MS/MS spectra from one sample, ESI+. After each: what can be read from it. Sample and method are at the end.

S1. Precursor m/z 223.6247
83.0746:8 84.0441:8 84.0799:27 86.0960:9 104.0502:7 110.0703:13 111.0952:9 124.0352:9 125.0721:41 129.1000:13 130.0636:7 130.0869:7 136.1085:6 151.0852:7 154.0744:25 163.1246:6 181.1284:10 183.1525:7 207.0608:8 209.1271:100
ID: Formula: undetermined. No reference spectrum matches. Observed at 32 s.

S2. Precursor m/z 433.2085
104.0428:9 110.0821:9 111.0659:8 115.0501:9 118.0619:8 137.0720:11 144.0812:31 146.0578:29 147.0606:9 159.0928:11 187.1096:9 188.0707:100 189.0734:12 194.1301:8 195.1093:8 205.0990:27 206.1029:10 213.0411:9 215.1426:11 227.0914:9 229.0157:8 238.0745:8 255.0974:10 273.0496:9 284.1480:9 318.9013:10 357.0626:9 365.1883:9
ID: Fragments with one fitting formula: 144.0812 C10H10N+. Formula: undetermined. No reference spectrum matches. Observed at 137 s.

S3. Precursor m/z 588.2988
101.1094:16 115.0544:16[C9H7+] 129.0991:14 152.0558:19 173.1257:14 174.0840:23 181.0574:14 184.1115:18[C13H14N+] 187.1064:94[C8H15N2O3+] 188.0666:14 197.0604:15[C13H9O2+] 202.0826:53 208.0682:24 214.0724:17[C10H8N5O+] 240.1000:20 264.0618:15 272.1339:15 276.1362:15[C19H18NO+] 285.1195:100 303.1298:47 339.1602:20 341.1418:16 344.1395:15[C9H22N5O9+] 366.1892:14 384.1856:31 385.1836:26 402.2013:23[C21H28N3O5+ (loss of C3H14N4O5)] 405.1890:15
ID: Ion C24H42N7O10+, likely [M+H]+ of C24H41N7O10; structure open. Likely class: Carboxylic acids and derivatives. A better scan would help confirm this. Estimated probability 0.87. Observed at 157 s.

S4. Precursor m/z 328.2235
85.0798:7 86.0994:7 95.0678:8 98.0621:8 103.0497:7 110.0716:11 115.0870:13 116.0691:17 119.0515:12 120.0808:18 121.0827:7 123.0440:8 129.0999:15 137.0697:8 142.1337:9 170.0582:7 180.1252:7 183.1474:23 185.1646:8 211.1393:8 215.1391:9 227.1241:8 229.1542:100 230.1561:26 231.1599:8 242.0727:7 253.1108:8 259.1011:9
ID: Fragments with one fitting formula: 120.0808 C8H10N+, 116.0691 C5H10NO2+, 115.0870 C5H11N2O+. Commonly read as 120.0808 (phenylalanine immonium), though other structures fit. Candidate ion formulas, none certain: C16H30N3O4+ (score 0.19, explains 68%). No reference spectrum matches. Observed at 186 s.

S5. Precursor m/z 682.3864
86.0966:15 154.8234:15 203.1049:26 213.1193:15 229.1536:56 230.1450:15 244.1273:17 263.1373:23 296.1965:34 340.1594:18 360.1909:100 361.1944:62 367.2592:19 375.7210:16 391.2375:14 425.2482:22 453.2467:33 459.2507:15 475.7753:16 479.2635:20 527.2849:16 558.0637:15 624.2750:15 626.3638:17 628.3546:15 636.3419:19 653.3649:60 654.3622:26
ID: Mass differences fit C2H6O to 636.3419, 3 H2O to 628.3546. Fragments with one fitting formula: 86.0966 C5H12N+. Commonly read as 86.0966 (leucine or isoleucine immonium), though other structures fit. Formula: undetermined. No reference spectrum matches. Observed at 276 s.

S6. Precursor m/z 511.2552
46.0116:12 77.0372:11[C6H5+] 116.0717:13 130.0644:20[C9H8N+] 131.0672:11 158.0785:13 183.1473:10[C10H19N2O+] 184.2034:11 193.0819:9[C6H13N2O5+] 199.1198:9 205.1168:13[C8H17N2O4+] 222.1370:9 226.1160:12 227.1183:84[C14H15N2O+] 228.1184:20[C6H18N3O6+] 229.1535:18[C11H21N2O3+] 255.1132:100[C15H15N2O2+] 271.1577:10 283.1021:43[C11H15N4O5+] 308.1800:17[C12H26N3O6+] 320.0991:9 326.9032:11 341.2106:11[C22H29O3+ (loss of C5H6N4O3)] 377.9215:12 393.2342:9 407.2126:11 483.2678:13 508.7495:10
ID: Ion C27H35N4O6+, likely [M+H]+ of C27H34N4O6; structure open. A better scan would help confirm this. Estimated probability 0.90. Observed at 281 s.

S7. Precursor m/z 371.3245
82.9785:10 137.1300:10 146.1019:8 149.0092:12 149.1331:12[C11H17+] 176.2215:10 182.0562:7 190.9082:10 204.9313:6 211.1965:6 214.0081:9 226.0168:6 261.8758:7 268.2608:100[C17H34NO+ (loss of C4H9NO2)] 268.7336:6 269.2571:15[C16H33N2O+ (loss of C5H10O2)] 270.0093:5 277.0450:10 296.0757:13 305.1610:10 323.2215:17 324.3388:8 332.8779:15
ID: Tentative composition C21H43N2O3+. A better scan would help confirm this. Estimated probability 0.81. Observed at 367 s.

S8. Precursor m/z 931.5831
166.1602:10 206.0694:11[C4H18NO4P2+] 216.0614:21[C5H15NO6P+] 226.9903:13 267.1112:11 325.2732:100 326.2791:43 327.2787:12 335.1502:12 449.3615:11 450.2848:10 456.4307:11 466.2953:17 467.3036:21 468.2967:11 512.7582:10 521.2378:9 565.7138:12 636.1147:10 651.1688:12 654.9995:10 760.9191:10 860.3228:10 861.2793:10 869.1089:10 894.3044:10 896.2824:10 897.0027:11
ID: Tentative composition C44H89N2O14P2+. A better scan would help confirm this. Estimated probability 0.75. Observed at 392 s.

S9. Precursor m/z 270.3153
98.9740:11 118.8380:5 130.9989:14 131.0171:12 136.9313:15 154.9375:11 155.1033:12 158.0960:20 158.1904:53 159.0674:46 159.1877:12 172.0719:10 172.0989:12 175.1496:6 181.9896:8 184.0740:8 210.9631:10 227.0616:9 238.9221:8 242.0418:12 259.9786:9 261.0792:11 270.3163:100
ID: Tentative composition C18H40N+. Much of the strong signal is not assigned to this ion. Observed at 395 s.

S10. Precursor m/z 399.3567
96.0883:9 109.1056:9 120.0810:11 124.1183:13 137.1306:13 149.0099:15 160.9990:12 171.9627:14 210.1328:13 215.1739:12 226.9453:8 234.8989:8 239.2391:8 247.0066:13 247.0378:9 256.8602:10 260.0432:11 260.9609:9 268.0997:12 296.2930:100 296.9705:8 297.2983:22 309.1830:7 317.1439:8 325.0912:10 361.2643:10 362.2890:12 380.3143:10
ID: Ion C23H47N2O3+, likely [M+H]+ of C23H46N2O3; structure open. Much of the strong signal is not assigned to this ion. Observed at 403 s.

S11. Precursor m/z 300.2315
65.0011:6[C4HO+] 94.1302:7 118.0916:8 130.0656:16[C9H8N+ (loss of C11H22O)] 133.0228:8 158.0587:8[C10H8NO+ (loss of C10H22)] 159.0673:100 160.0418:5 161.0720:6 166.2139:6 172.0751:73[C11H10NO+ (loss of C9H20)] 173.0841:15 174.0833:6 178.8976:6 184.0769:15 185.0834:9 186.0483:9 187.0927:9 199.0640:6 199.0892:6 203.8748:7 212.1142:6 221.0838:6 242.1535:6[C16H20NO+ (loss of C4H10)] 243.2879:6 256.1914:9 298.2112:22 300.2322:95[precursor]
ID: Tentatively 2-Undecyl-4(1H)-quinolinone, CCCCCCCCCCCc1cc(=O)c2ccccc2[nH]1 or a related isomer (C20H29NO, [M+H]+). Likely class: Quinolines and derivatives. Estimated probability 0.63. Observed at 425 s.
Structure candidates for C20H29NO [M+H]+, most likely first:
2-Undecyl-4(1H)-quinolinone, CCCCCCCCCCCc1cc(=O)c2ccccc2[nH]1: 63%
not listed: 37%

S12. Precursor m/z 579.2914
107.9705:12 130.9990:8 140.0652:6 193.9058:6 204.0734:9 245.0774:16[C12H14NaO4+] 251.0625:7 255.2312:7[C16H31O2+] 258.0528:7 262.0149:6 280.9706:5 301.1389:100[C16H22NaO4+] 301.1953:7 302.1420:33 303.1508:5 308.0825:6 351.0260:6 408.8151:6 416.2767:6 423.9491:6 434.8031:6 449.0320:5 485.1710:5 485.2130:6 503.2407:11 507.9252:5 517.3049:6 522.3176:5
ID: Tentative composition C32H44NaO8+. Another ion of the same compound would help confirm this. Estimated probability 0.68. Observed at 442 s.

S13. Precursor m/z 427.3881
84.0833:11 95.0852:10[C7H11+] 95.1046:12 107.0840:11[C8H11+] 109.0991:12 117.0933:13 151.1649:9 161.0944:11[C11H13O+] 197.1135:9 217.1930:13[C16H25+] 223.1337:11[C13H19O3+] 224.0758:10 226.8938:9 231.0025:10 246.8935:11 283.1103:12 298.9668:10 311.1393:11 315.1319:11 321.1133:9 324.3277:100[C21H42NO+ (loss of C4H9NO2)] 325.3339:12 335.1805:11 353.1966:19 353.2227:11 372.8948:9 425.3987:10 425.4561:10
ID: Tentative composition C25H51N2O3+. Estimated probability 0.60. Observed at 446 s.
Structure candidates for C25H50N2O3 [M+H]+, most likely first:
carboxymethyl-dimethyl-[3-(octadecanoylamino)propyl]azanium, CCCCCCCCCCCCCCCCCC(=O)NCCC[N+](C)(C)CC(=O)[O-]: 38%
CC(C)CCCCCCCCCCCCCCC(=O)NCCC[N+](C)(C)CC(=O)[O-]: 7%
not listed: 55%

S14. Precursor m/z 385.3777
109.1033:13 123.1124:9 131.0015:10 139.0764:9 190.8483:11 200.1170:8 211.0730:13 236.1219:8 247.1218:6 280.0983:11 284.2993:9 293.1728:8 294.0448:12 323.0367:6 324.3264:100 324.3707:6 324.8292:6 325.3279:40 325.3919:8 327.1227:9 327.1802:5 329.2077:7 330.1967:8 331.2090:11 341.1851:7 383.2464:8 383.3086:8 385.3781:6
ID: Composition C23H49N2O2+; not identified further. A better scan would help confirm this. Much of the strong signal is not assigned to this ion. Observed at 461 s.

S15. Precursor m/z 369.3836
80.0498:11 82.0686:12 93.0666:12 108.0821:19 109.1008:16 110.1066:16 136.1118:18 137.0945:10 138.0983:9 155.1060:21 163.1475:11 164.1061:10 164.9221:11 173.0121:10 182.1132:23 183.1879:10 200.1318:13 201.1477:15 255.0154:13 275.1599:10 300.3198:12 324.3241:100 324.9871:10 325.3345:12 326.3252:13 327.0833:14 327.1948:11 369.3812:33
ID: Tentative composition C23H49N2O+. Observed at 476 s.

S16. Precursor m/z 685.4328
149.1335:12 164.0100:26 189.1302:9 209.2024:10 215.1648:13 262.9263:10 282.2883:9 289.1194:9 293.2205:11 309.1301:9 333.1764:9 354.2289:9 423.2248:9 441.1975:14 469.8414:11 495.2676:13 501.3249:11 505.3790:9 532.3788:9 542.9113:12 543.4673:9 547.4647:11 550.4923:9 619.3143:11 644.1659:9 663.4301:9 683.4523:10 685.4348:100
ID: Tentative composition C42H63NaO4P+. Another ion of the same compound would help confirm this. Observed at 483 s.

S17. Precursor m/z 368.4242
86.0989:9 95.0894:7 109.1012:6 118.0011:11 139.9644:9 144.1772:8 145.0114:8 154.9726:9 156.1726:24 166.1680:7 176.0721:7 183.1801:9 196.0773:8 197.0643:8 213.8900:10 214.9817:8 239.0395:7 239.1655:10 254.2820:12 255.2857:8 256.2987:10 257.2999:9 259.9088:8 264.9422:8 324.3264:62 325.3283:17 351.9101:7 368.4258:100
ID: Tentative composition C25H54N+. Much of the strong signal is not assigned to this ion. Observed at 494 s.

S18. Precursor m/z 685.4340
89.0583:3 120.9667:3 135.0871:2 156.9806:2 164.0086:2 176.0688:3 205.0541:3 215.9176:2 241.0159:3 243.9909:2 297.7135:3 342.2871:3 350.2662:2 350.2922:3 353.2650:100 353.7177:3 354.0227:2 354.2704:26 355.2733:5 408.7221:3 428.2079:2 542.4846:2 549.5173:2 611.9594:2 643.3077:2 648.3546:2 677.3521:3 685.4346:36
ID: Composition C42H63NaO4P+; not identified further. Another ion of the same compound would help confirm this. Observed at 506 s.

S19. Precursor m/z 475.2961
57.9358:9 132.0980:10 136.9513:9 139.0765:11 157.0854:9 163.9432:11 164.0755:9 185.0846:10 190.9885:11 194.9789:9 208.9958:9 212.0330:9 213.1663:9 217.1260:11 218.1437:11 251.0465:100 252.0474:48 253.0557:9 276.9268:9 307.1107:65[C16H20O4P+ (loss of C12H24)] 308.1090:13 323.8197:9 329.1754:9 353.2681:9 363.1713:62[C20H28O4P+ (loss of C8H16)] 364.1734:36 365.1662:9 419.2383:10
ID: Tentative composition C28H44O4P+. Likely class: Organic phosphoric acids and derivatives. Estimated probability 0.80. Observed at 507 s.
Structure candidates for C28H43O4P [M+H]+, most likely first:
bis(4-tert-butylphenyl) 2-ethylhexyl phosphate, CCCCC(CC)COP(=O)(Oc1ccc(C(C)(C)C)cc1)Oc1ccc(C(C)(C)C)cc1: 20%
CC(C)(C)CC(C)(C)c1ccc(OP(=O)(O)Oc2ccc(C(C)(C)CC(C)(C)C)cc2)cc1: 17%
bis(2,4-ditert-butylphenyl) hydrogen phosphate, CC(C)(C)c1ccc(OP(=O)(O)Oc2ccc(C(C)(C)C)cc2C(C)(C)C)c(C(C)(C)C)c1: 4%
not listed: 59%

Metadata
Species: Escherichia coli
MS platform: maXis
Preparation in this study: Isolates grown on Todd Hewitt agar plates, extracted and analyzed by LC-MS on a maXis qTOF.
This injection: material: clinical isolate from cystic fibrosis patient; medium: Todd Hewitt agar
Study: CF Strains Todd Hewitt Agar
Repository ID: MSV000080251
